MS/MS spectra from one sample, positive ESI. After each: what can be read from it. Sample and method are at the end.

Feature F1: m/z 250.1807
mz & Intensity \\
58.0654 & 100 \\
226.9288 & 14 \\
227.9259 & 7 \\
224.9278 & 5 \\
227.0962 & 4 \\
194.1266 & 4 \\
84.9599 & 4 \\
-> Tentatively N,O-Desmethyltramadol, CN(C)CC1CCCCC1(O)c1cccc(O)c1 (C15H23NO2, [M+H]+). CE 30.
Fragment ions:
- 58.0654: C3H8N+ loss of C12H16O2
Structure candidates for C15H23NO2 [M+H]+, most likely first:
- N,O-Desmethyltramadol, CN(C)CC1CCCCC1(O)c1cccc(O)c1 (0.69)
- none of these (0.31)

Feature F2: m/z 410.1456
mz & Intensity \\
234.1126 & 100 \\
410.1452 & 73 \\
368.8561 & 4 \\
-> C19H24NO9+; most likely C19H23NO9 as [M+H]+. No structure assigned. This scan alone may not settle the call. CE 10.
Fragment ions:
- 410.1452: precursor
- 234.1126: C13H16NO3+ loss of C6H8O6

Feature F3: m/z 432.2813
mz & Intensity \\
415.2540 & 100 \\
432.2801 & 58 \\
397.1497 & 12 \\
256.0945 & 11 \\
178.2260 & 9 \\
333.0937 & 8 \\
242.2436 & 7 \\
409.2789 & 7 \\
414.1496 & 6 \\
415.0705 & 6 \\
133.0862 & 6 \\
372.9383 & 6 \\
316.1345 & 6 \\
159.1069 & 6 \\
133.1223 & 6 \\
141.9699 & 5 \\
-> Likely Nonaethylene glycol, OCCOCCOCCOCCOCCOCCOCCOCCOCCO (C18H38O10, [M+NH4]+). Class: Organooxygen compounds. This scan alone may not settle the call. CE 10.
Fragment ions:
- 432.2801: precursor
- 415.2540: C18H39O10+ loss of NH3
- 133.1223: C7H17O2+
- 133.0862: C6H13O3+
Structure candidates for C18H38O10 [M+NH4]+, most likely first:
- Nonaethylene glycol, OCCOCCOCCOCCOCCOCCOCCOCCOCCO (0.71)
- none of these (0.29)

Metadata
Study organism: Homo sapiens
Dataset: Recurrent unidentified spectra of human urine (consensus spectra)
